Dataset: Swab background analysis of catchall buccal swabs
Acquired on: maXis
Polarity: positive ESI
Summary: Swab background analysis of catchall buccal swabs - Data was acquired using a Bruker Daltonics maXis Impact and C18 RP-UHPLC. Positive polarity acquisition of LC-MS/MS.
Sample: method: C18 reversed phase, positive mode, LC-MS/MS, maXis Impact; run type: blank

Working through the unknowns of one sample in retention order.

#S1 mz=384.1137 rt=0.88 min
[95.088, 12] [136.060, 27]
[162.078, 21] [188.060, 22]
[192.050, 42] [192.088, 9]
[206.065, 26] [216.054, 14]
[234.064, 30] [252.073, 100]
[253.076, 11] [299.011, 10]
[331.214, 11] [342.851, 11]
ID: Neutral losses: C5H8O4 to 252.073. [M+H]+ of C14H17N5O8; best candidate, uncertain: S-N6-succinyladenosine, O=C(O)CC(Nc1ncnc2c1ncn2C1OC(CO)C(O)C1O)C(=O)O. Class: Purine nucleosides.
Candidates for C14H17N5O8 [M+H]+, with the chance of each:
- S-N6-succinyladenosine, O=C(O)CC(Nc1ncnc2c1ncn2C1OC(CO)C(O)C1O)C(=O)O (0.60)
- other (0.40)

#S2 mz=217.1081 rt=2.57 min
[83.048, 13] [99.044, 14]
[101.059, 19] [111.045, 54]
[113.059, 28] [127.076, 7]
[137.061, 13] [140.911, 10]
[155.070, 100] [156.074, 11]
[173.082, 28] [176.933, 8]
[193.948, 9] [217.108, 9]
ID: Assigned ions: 155.070 C8H11O3+, 113.059 C6H9O2+, 111.045 C6H7O2+. [M+H]+ of C10H16O5; a weak lead is Lactone G (AA-DEG), O=C1CCCCC(=O)OCCOCCO1 or something close to it.
Candidates, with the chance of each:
- Lactone G (AA-DEG), O=C1CCCCC(=O)OCCOCCO1 as [M+H]+ (0.15)
- bis(2-hydroxyethyl) hexanedioate, O=C(CCCCC(=O)OCCO)OCCO as [M+H-H2O]+ (0.15)
- other (0.70)

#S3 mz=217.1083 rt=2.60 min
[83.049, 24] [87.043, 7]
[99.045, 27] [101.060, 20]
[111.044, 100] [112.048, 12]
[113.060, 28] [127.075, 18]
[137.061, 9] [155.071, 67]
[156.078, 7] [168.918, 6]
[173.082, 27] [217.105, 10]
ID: [M+H]+ of C10H16O5; a weak lead is Lactone G (AA-DEG), O=C1CCCCC(=O)OCCOCCO1 or something close to it.
Candidates, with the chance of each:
- Lactone G (AA-DEG), O=C1CCCCC(=O)OCCOCCO1 as [M+H]+ (0.15)
- bis(2-hydroxyethyl) hexanedioate, O=C(CCCCC(=O)OCCO)OCCO as [M+H-H2O]+ (0.15)
- other (0.70)

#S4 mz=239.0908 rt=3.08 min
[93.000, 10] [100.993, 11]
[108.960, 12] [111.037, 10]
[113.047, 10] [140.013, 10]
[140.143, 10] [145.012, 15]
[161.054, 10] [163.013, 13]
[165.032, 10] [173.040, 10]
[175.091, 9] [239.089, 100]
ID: Ion formula probably C10H16NaO5+. This ion alone may not settle the call.

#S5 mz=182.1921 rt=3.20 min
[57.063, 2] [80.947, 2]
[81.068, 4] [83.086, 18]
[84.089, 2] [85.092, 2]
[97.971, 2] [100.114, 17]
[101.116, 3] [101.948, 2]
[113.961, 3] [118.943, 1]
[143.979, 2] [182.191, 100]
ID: Ion formula probably C12H24N+. This scan alone may not settle the call.

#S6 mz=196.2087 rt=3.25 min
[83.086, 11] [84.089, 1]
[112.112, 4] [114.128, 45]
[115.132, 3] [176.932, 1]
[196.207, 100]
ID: Low-mass fragments fit 114.128 C7H16N+.

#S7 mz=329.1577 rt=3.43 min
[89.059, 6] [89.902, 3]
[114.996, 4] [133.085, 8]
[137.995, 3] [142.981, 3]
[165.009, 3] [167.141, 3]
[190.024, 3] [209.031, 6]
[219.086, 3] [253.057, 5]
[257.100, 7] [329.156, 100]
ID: Composition C14H26NaO7+; not identified further. This ion alone may not settle the call.

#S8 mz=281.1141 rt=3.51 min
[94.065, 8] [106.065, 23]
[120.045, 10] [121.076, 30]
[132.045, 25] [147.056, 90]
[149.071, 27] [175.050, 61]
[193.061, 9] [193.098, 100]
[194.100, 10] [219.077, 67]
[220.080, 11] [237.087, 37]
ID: Neutral losses: C5H8O4 to 149.071. Likely formula C13H16N2O5 ([M+H]+, ion C13H17N2O5+).
Candidates, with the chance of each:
- Cc1ccc(NC(=O)OCCO)cc1NC(=O)OCCO as [M+H-H2O]+ (0.11)
- C=COC(=O)Nc1cc(NC(=O)OCCO)ccc1C as [M+H]+ (in silico) (0.03)
- other (0.86)

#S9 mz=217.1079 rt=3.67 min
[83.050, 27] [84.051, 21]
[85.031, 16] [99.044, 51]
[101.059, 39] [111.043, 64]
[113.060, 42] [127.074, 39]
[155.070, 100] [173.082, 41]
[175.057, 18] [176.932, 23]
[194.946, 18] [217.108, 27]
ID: Ion formula probably C10H17O5+. Possibly formed in the source.

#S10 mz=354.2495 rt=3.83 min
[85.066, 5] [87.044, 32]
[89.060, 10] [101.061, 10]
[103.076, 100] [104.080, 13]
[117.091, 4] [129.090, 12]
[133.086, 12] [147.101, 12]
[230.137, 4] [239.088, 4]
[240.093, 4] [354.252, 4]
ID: Assigned ions: 129.090 C7H13O2+, 103.076 C5H11O2+, 87.044 C4H7O2+. Likely formula C16H32O7 ([M+NH4]+, ion C16H36NO7+). Class: Organooxygen compounds.

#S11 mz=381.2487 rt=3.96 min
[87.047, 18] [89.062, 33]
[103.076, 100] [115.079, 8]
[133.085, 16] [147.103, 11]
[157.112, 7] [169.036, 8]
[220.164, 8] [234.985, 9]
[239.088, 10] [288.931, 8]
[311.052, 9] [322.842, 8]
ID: Peaks explained: 169.036 C4H9O7+, 133.085 C6H13O3+, 103.076 C5H11O2+. Ion formula probably C18H37O8+.
Candidates, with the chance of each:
- COCCOCCOCCOCCOCCOCCOCCOCCOC as [M+H-H2O]+ (0.30)
- 1,2-bis[2-[2-(2-methoxyethoxy)ethoxy]ethoxy]but-2-ene, CC=C(COCCOCCOCCOC)OCCOCCOCCOC as [M+H]+ (0.03)
- other (0.67)

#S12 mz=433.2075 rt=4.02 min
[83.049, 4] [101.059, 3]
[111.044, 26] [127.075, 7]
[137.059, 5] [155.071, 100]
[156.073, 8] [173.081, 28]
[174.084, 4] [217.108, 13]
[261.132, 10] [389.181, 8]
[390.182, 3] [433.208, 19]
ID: Fragment formulas: 389.181 C18H29O9+, 261.132 C12H21O6+, 217.108 C10H17O5+, 173.081 C8H13O4+, 155.071 C8H11O3+, 111.044 C6H7O2+. [M+H]+ of C20H32O10; a weak lead is 1,4,7,14,17,20-hexaoxacyclohexacosane-8,13,21,26-tetrone, O=C1CCCCC(=O)OCCOCCOC(=O)CCCCC(=O)OCCOCCO1 or something close to it. Class: Carboxylic acids and derivatives.
Candidates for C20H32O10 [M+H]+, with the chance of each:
- 1,4,7,14,17,20-hexaoxacyclohexacosane-8,13,21,26-tetrone, O=C1CCCCC(=O)OCCOCCOC(=O)CCCCC(=O)OCCOCCO1 (0.38)
- other (0.62)

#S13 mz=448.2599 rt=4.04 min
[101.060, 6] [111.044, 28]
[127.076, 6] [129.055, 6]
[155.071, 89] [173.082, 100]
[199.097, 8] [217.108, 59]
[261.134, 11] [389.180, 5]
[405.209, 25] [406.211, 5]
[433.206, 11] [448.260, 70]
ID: Formula candidates: C25H39NO4P+ (88% of fragment height). Top candidate: [M+H]+ of C25H38NO4P.

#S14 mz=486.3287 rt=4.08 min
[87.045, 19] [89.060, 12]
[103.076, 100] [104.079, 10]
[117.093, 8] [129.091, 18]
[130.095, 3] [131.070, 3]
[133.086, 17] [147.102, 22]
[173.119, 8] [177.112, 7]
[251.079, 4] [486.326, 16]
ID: [M+NH4]+ of C22H44O10; best candidate, uncertain: C=CCOCCOCCOCCOCCOCCOCCOCCOCCOCCOC. Class: Organooxygen compounds.
Candidates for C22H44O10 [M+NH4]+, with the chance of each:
- C=CCOCCOCCOCCOCCOCCOCCOCCOCCOCCOC (0.60)
- other (0.40)

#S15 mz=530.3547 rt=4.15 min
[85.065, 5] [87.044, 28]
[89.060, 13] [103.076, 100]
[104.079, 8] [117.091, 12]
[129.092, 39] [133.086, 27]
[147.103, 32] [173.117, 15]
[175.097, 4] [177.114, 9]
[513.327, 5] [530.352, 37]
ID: [M+NH4]+ of C24H48O11; best candidate, uncertain: C=CCOCCOCCOCCOCCOCCOCCOCCOCCOCCOCCOC.
Candidates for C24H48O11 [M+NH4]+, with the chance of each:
- C=CCOCCOCCOCCOCCOCCOCCOCCOCCOCCOCCOC (0.51)
- C=COCCCOCCOCCOCCOCCOCCOCCOCCOCCOCCOC (0.03)
- other (0.46)

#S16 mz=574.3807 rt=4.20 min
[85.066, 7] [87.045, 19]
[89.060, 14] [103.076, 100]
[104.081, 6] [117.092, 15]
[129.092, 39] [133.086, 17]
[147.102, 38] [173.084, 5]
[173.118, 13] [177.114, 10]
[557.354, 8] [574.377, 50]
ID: Likely formula C26H52O12 ([M+NH4]+, ion C26H56NO12+). Class: Organooxygen compounds. This scan alone may not settle the call.
Candidates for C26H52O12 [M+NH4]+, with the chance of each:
- C=CCOCCOCCOCCOCCOCCOCCOCCOCCOCCOCCOCCOC (0.45)
- COCCOCCOCCOCCOCCOCCOCCOCCOCCOCCOC1CCCCO1 (0.06)
- COCCOCCOCCOCCOCCOCCOCCOCCOCCOCCC(=O)OC(C)(C)C (0.04)
- other (0.45)

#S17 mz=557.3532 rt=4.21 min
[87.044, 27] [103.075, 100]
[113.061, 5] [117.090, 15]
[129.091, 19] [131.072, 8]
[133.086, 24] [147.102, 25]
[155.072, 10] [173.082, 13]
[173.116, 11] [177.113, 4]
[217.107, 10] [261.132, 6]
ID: [M+H]+ of C26H52O12; best candidate, uncertain: C=CCOCCOCCOCCOCCOCCOCCOCCOCCOCCOCCOCCOC.
Candidates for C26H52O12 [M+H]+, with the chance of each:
- C=CCOCCOCCOCCOCCOCCOCCOCCOCCOCCOCCOCCOC (0.57)
- COCCOCCOCCOCCOCCOCCOCCOCCOCCOCCOC1CCCCO1 (0.06)
- C=COCCCOCCOCCOCCOCCOCCOCCOCCOCCOCCOCCOC (0.03)
- other (0.34)

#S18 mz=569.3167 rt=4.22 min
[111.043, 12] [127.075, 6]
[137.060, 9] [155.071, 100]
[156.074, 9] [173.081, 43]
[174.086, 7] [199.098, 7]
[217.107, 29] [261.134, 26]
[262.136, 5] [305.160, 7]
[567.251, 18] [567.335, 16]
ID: Peaks explained: 217.107 C10H17O5+, 173.081 C8H13O4+, 155.071 C8H11O3+. Likely formula C26H48O13 ([M+H]+, ion C26H49O13+).

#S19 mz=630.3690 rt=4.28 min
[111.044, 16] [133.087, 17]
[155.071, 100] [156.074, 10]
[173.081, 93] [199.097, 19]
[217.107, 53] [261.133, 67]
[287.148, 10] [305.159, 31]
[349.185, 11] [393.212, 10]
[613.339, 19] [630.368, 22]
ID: Neutral losses: NH3 to 613.339. Likely formula C28H52O14 ([M+NH4]+, ion C28H56NO14+).

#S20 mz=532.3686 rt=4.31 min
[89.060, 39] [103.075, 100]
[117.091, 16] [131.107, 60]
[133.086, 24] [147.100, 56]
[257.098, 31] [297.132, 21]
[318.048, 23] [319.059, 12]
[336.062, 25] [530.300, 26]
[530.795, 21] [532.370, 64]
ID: Likely formula C24H50O11 ([M+NH4]+, ion C24H54NO11+). Class: Organooxygen compounds. This scan alone may not settle the call.
Candidates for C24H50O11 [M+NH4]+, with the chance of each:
- CCCOCCOCCOCCOCCOCCOCCOCCOCCOCCOCCOC (0.30)
- COCCOCCOCCOCCOCCOCCOCCOCCOCCOCCOC(C)C (0.25)
- other (0.45)

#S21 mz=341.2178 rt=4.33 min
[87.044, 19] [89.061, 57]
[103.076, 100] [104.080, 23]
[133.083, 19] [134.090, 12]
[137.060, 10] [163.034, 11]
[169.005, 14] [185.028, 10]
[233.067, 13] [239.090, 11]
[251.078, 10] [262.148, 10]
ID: Likely formula C15H32O8 ([M+H]+, ion C15H33O8+). This scan alone may not settle the call.
Candidates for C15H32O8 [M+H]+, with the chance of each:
- COCCOCCOCCOCCOCCOCCOCCO (0.31)
- COCCOCCOCCOCOCCOCCOCCOC (0.03)
- other (0.66)

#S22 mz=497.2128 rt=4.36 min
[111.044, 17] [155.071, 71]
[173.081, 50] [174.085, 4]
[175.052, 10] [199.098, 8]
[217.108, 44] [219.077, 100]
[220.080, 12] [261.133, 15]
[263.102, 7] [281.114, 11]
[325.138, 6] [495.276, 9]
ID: Reads as magnesium adduct ion (MgC17H37N4O9S+).

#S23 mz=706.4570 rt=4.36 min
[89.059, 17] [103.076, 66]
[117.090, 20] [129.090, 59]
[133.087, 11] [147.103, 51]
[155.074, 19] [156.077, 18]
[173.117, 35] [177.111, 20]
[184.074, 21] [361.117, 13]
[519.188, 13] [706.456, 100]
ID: Low-mass fragments fit 89.059 C4H9O2+.

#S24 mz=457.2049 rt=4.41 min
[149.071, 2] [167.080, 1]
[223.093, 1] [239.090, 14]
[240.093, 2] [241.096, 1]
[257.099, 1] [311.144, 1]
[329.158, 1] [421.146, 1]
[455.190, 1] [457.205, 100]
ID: Likely formula C20H34O10 ([M+Na]+, ion C20H34NaO10+). Class: Carboxylic acids and derivatives. This ion alone may not settle the call.

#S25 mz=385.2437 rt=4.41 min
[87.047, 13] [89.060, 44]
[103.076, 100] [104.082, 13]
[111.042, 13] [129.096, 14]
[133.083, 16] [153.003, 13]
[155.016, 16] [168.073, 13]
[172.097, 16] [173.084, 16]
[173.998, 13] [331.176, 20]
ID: Ion formula probably C17H37O9+. This scan alone may not settle the call. Much of the strong signal is not assigned to this ion.

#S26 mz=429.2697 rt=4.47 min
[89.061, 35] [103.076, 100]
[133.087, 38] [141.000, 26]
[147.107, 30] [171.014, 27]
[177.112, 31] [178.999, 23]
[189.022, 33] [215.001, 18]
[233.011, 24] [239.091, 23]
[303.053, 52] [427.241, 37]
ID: Ion formula probably C19H41O10+. Much of the strong signal is not assigned to this ion.

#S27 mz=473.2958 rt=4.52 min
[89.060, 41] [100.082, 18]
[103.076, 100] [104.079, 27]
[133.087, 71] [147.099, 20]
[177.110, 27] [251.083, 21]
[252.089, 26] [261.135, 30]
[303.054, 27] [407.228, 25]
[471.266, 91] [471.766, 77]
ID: Peaks explained: 133.087 C6H13O3+, 103.076 C5H11O2+. Likely formula C21H44O11 ([M+H]+, ion C21H45O11+). Much of the strong signal is not assigned to this ion.

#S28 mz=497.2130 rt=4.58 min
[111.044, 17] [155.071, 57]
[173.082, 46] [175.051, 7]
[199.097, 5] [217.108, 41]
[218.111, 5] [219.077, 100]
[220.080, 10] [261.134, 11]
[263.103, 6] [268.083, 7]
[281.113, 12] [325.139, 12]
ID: Reads as magnesium adduct ion (MgC17H37N4O9S+).

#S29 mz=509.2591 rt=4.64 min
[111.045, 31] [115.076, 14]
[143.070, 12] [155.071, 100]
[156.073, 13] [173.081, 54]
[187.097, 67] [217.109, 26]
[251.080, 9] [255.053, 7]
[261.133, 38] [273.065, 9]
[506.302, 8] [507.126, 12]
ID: Likely formula C23H40O12 ([M+H]+, ion C23H41O12+). Class: Carboxylic acids and derivatives.
Candidates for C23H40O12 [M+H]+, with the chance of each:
- COCCOC(=O)CCCCC(=O)OCCOCCOC(=O)CCCCC(=O)OCCOCCO (in silico) (0.07)
- COC(=O)CCCCC(=O)OCCOCCOC(=O)CCCCC(=O)OCCOCCOCCO (in silico) (0.03)
- other (0.90)
